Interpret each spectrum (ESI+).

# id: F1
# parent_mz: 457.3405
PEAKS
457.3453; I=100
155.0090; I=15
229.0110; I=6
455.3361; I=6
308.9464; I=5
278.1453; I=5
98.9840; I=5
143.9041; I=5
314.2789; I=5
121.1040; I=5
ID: No annotation. Retention 12.2 min.

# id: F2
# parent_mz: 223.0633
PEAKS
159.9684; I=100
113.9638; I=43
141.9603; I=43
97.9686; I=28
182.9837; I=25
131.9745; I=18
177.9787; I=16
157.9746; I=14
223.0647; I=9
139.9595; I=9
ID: Likely inorganic or metal-containing ion. Confidence 0.80. Retention 10.4 min.

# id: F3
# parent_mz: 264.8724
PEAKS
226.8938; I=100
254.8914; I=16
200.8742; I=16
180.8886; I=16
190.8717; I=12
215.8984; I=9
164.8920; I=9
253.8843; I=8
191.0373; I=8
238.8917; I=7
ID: Likely inorganic or metal-containing ion. Confidence 0.65. Retention 10.4 min.

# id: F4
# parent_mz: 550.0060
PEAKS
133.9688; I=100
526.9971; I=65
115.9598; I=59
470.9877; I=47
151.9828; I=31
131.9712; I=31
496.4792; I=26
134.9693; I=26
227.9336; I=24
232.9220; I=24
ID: Likely inorganic or metal-containing ion. Confidence 0.65. Retention 11.2 min.

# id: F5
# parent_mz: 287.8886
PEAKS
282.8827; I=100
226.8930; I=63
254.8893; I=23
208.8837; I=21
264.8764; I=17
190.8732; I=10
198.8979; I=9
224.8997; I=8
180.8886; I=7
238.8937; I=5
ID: Likely inorganic or metal-containing ion. Confidence 0.80. Retention 10.3 min.

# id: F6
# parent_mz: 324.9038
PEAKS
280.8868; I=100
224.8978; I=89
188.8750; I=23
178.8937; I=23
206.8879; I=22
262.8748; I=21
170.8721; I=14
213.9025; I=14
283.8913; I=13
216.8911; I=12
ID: Likely inorganic or metal-containing ion. Confidence 0.65. Retention 10.4 min.

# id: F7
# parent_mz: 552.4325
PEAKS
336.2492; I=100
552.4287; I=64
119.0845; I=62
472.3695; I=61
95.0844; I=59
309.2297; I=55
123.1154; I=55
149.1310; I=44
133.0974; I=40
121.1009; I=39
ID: Low-mass fragments fit 121.1009 C9H13+. Retention 12.0 min.

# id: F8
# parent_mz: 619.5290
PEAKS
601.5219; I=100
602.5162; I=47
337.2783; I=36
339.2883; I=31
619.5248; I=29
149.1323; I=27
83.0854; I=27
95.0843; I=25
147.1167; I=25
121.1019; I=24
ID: Ion formula probably C39H71O5+. Retention 11.9 min.

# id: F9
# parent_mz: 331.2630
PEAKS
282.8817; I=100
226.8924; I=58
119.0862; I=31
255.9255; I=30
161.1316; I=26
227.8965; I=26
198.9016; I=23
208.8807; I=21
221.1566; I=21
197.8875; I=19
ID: Ion formula probably C22H35O2+. Much of the strong signal is not assigned to this ion. Retention 10.9 min.

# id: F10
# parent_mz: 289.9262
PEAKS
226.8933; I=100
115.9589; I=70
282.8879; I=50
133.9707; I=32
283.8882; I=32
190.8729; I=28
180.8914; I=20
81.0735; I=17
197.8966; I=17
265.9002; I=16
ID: Likely inorganic or metal-containing ion. Confidence 0.65. Retention 12.7 min.

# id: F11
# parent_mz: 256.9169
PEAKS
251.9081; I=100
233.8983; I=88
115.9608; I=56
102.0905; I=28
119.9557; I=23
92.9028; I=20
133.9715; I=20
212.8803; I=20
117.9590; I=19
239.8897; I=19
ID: Likely inorganic or metal-containing ion. Confidence 0.65. Retention 10.1 min.

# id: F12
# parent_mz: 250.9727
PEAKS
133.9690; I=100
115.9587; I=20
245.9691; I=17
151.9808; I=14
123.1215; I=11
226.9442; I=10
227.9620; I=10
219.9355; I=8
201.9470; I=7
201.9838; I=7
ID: Likely inorganic or metal-containing ion. Confidence 0.65. Retention 10.8 min.

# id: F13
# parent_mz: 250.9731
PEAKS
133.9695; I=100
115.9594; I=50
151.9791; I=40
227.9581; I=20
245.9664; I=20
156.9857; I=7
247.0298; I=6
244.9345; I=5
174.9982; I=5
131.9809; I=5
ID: Likely inorganic or metal-containing ion. Confidence 0.80. Retention 12.7 min.

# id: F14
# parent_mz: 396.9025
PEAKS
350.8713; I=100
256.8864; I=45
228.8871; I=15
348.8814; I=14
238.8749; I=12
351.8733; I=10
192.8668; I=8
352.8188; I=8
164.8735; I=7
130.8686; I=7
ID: Likely inorganic or metal-containing ion. Confidence 0.65. Retention 12.7 min.

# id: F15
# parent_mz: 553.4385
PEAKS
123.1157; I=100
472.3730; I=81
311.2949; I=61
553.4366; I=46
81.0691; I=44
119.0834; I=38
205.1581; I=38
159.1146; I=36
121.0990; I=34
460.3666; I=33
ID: Ion formula probably C40H57O+. A better scan would help confirm this. Retention 12.0 min.

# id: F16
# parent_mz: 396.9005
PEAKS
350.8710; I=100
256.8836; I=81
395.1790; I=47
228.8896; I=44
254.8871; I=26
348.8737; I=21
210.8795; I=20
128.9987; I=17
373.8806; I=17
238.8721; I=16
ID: Likely inorganic or metal-containing ion. Confidence 0.65. Retention 10.4 min.

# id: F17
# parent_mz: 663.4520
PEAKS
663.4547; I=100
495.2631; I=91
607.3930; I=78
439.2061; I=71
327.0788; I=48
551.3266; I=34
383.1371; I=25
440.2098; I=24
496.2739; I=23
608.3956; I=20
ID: Likely Tris(2,4-di-tert-butylphenyl)phosphate, CC(C)(C)c1ccc(OP(=O)(Oc2ccc(C(C)(C)C)cc2C(C)(C)C)Oc2ccc(C(C)(C)C)cc2C(C)(C)C)c(C(C)(C)C)c1 (C42H63O4P, [M+H]+). Retention 9.8 min.

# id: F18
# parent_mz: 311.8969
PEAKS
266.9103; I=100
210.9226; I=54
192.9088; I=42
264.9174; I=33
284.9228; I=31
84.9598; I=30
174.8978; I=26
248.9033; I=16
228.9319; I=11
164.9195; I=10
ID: Likely inorganic or metal-containing ion. Confidence 0.80. Retention 10.2 min.

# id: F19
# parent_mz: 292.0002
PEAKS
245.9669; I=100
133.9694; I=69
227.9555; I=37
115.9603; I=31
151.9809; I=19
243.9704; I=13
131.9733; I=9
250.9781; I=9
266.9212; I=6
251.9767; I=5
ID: Likely inorganic or metal-containing ion. Confidence 0.80. Retention 12.9 min.

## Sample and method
Organism or sample type: Homo sapiens
Acquired on: maXis
Run details: method: RP C18 LC-MS/MS positive, maXis qTOF; material: feces (swab extract); extract: 90% ethanol
Project: AMG 500 antibiotics 09222016
Tags: Fecal, American Gut, antibiotic
